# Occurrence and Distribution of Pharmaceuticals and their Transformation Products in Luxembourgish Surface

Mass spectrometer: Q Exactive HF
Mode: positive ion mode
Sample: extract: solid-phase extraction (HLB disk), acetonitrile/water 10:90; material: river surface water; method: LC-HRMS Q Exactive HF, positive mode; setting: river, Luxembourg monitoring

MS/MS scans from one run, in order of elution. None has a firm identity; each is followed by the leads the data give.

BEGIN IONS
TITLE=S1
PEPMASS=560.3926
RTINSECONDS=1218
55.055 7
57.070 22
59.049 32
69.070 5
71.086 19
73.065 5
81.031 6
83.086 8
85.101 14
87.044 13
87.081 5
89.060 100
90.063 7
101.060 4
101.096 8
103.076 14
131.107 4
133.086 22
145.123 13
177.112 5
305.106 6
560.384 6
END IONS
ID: Low-mass fragments fit 133.086 C6H13O3+, 103.076 C5H11O2+, 101.096 C6H13O+, 89.060 C4H9O2+, 87.044 C4H7O2+, 85.101 C6H13+, 83.086 C6H11+, 71.086 C5H11+, 59.049 C3H7O+, 57.070 C4H9+, 55.055 C4H7+.

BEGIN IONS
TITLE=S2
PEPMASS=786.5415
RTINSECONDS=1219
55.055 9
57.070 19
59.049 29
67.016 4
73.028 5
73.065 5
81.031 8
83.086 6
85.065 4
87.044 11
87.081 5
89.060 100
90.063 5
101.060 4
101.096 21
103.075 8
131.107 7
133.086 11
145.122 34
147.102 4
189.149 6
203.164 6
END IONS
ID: Low-mass fragments fit 89.060 C4H9O2+, 87.044 C4H7O2+, 83.086 C6H11+, 59.049 C3H7O+, 57.070 C4H9+, 55.055 C4H7+.

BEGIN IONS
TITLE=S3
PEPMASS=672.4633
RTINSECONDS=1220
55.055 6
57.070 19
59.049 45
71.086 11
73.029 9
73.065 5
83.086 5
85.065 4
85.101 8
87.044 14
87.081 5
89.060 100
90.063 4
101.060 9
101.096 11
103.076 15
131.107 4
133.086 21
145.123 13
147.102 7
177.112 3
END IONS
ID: Low-mass fragments fit 101.060 C5H9O2+, 89.060 C4H9O2+, 87.044 C4H7O2+, 85.101 C6H13+, 73.029 C3H5O2+, 71.086 C5H11+, 59.049 C3H7O+, 57.070 C4H9+, 55.055 C4H7+.

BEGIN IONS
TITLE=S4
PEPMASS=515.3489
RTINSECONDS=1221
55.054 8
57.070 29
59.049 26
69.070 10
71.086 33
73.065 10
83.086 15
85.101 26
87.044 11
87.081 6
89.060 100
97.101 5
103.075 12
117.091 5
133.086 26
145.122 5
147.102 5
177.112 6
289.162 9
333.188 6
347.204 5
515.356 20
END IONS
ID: Low-mass fragments fit 133.086 C6H13O3+, 117.091 C6H13O2+, 97.101 C7H13+, 89.060 C4H9O2+, 87.044 C4H7O2+, 85.101 C6H13+, 83.086 C6H11+, 71.086 C5H11+, 69.070 C5H9+, 59.049 C3H7O+, 57.070 C4H9+, 55.054 C4H7+.

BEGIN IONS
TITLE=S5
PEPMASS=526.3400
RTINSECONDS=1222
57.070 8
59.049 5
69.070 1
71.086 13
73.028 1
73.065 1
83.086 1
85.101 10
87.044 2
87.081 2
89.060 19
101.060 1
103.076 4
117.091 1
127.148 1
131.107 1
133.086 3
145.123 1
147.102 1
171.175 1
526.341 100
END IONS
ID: Tentative formulas, best first: C28H48NO8+ (100% of fragment height). Low-mass fragments fit 127.148 C9H19+, 103.076 C5H11O2+, 89.060 C4H9O2+, 87.081 C5H11O+, 87.044 C4H7O2+, 85.101 C6H13+, 83.086 C6H11+, 73.028 C3H5O2+, 71.086 C5H11+, 69.070 C5H9+, 59.049 C3H7O+, 57.070 C4H9+.

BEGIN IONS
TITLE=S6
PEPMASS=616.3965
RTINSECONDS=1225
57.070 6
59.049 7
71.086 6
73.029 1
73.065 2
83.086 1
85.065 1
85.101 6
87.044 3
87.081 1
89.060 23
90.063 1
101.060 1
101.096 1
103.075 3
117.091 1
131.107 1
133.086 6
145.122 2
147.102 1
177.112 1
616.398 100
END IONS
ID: Tentative formulas, best first: C32H59NO8P+ (97% of fragment height). Low-mass fragments fit 89.060 C4H9O2+, 87.044 C4H7O2+, 85.101 C6H13+, 71.086 C5H11+, 59.049 C3H7O+, 57.070 C4H9+.

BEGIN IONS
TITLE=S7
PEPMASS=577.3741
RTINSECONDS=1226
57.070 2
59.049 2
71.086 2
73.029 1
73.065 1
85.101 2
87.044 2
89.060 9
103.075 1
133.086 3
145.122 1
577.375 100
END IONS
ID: Tentative formulas, best first: C33H53O8+ (100% of fragment height). If right, neutral C33H52O8, [M+H]+. If C33H53O8+: assigned ions: 145.122 C8H17O2+, 103.075 C5H11O2+, 87.044 C4H7O2+, 85.101 C6H13+, 73.065 C4H9O+, 73.029 C3H5O2+, 71.086 C5H11+, 59.049 C3H7O+, 57.070 C4H9+.

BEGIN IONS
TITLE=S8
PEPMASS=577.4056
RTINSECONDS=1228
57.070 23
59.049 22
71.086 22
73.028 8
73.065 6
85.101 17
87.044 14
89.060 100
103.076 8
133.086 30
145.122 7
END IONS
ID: Tentative formulas, best first: C29H57N2O9+ (100% of fragment height). Low-mass fragments fit 103.076 C5H11O2+, 89.060 C4H9O2+, 87.044 C4H7O2+, 85.101 C6H13+, 73.028 C3H5O2+, 71.086 C5H11+, 59.049 C3H7O+, 57.070 C4H9+.

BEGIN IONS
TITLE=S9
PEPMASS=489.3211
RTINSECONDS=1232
57.070 2 C4H9+
59.049 1 C3H7O+
71.086 2 C5H11+
73.028 1 C3H5O2+
85.101 1 C6H13+
87.044 1 C4H7O2+
89.060 6
103.076 1 C5H11O2+
133.086 2
489.322 100 C29H45O6+ precursor
END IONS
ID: Best ion formula, uncertain: C29H45O6+. This spectrum alone may not be enough to confirm it.
Possible structures for C29H44O6 [M+H]+ (probability): CC1(C)CCC2(C(=O)O)CCC3=C(CCC4C3(C)CCC3C4(C)CC(O)C(O)C3(C)C(=O)O)C2C1: 0.18; something else: 0.82

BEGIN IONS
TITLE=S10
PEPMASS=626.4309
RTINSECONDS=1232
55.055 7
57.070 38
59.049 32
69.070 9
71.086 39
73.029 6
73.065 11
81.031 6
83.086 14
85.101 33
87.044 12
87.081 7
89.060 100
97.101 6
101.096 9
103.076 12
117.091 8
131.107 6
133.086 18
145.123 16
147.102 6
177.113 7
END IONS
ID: Low-mass fragments fit 145.123 C8H17O2+, 131.107 C7H15O2+, 103.076 C5H11O2+, 101.096 C6H13O+, 97.101 C7H13+, 89.060 C4H9O2+, 87.081 C5H11O+, 87.044 C4H7O2+, 85.101 C6H13+, 83.086 C6H11+, 73.029 C3H5O2+, 71.086 C5H11+, 69.070 C5H9+, 59.049 C3H7O+, 57.070 C4H9+, 55.055 C4H7+.

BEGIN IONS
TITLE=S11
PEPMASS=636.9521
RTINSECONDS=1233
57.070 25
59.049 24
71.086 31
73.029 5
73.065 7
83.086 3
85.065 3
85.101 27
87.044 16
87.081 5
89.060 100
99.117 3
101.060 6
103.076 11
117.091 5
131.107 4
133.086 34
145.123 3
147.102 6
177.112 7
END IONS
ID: Low-mass fragments fit 147.102 C7H15O3+, 101.060 C5H9O2+, 89.060 C4H9O2+, 87.044 C4H7O2+, 85.101 C6H13+, 73.065 C4H9O+, 71.086 C5H11+, 59.049 C3H7O+, 57.070 C4H9+.

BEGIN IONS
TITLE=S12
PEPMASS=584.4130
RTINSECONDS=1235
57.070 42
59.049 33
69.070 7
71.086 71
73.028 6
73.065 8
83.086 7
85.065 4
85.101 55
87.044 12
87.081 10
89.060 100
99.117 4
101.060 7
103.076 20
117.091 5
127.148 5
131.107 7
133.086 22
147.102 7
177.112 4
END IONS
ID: Tentative formulas, best first: C32H58NO8+ (100% of fragment height). Low-mass fragments fit 133.086 C6H13O3+, 131.107 C7H15O2+, 127.148 C9H19+, 101.060 C5H9O2+, 89.060 C4H9O2+, 87.044 C4H7O2+, 85.101 C6H13+, 83.086 C6H11+, 73.065 C4H9O+, 73.028 C3H5O2+, 71.086 C5H11+, 69.070 C5H9+, 59.049 C3H7O+, 57.070 C4H9+.

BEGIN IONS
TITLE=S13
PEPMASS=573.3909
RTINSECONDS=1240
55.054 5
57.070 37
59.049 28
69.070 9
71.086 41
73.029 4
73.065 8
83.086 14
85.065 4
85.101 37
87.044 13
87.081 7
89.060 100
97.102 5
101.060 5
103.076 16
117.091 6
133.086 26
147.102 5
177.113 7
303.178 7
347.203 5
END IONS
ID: Low-mass fragments fit 103.076 C5H11O2+, 101.060 C5H9O2+, 89.060 C4H9O2+, 87.081 C5H11O+, 87.044 C4H7O2+, 85.101 C6H13+, 83.086 C6H11+, 73.065 C4H9O+, 71.086 C5H11+, 69.070 C5H9+, 59.049 C3H7O+, 57.070 C4H9+.

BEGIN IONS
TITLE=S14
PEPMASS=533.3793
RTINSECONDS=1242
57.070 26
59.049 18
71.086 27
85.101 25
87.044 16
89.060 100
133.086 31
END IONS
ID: Tentative formulas, best first: C27H53N2O8+ (100% of fragment height). Low-mass fragments fit 89.060 C4H9O2+, 87.044 C4H7O2+, 85.101 C6H13+, 71.086 C5H11+, 59.049 C3H7O+, 57.070 C4H9+.

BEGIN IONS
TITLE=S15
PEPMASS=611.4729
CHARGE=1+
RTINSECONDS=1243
57.070 63 C4H9+
59.049 35 C3H7O+
69.070 9 C5H9+
71.086 84 C5H11+
73.065 11 C4H9O+
83.086 12 C6H11+
85.065 4 C5H9O+
85.101 77 C6H13+
87.044 13 C4H7O2+
87.081 11 C5H11O+
89.060 100 C4H9O2+
97.101 5 C7H13+
99.117 7 C7H15+
101.060 5 C5H9O2+
103.076 19 C5H11O2+
117.091 6 C6H13O2+
131.107 6 C7H15O2+
133.086 16 C6H13O3+
141.164 4
147.102 7 C7H15O3+
177.112 3
577.374 3
END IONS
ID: [M+H]+ of C32H66O10; a weak lead is CCCCCCCCCCCCCCOCCOCCOCCOCCOCCOCCOCCOCCOCCO or something close to it. Class: Organooxygen compounds.
Possible structures for C32H66O10 [M+H]+ (probability): CCCCCCCCCCCCCCOCCOCCOCCOCCOCCOCCOCCOCCOCCO: 0.53; something else: 0.47
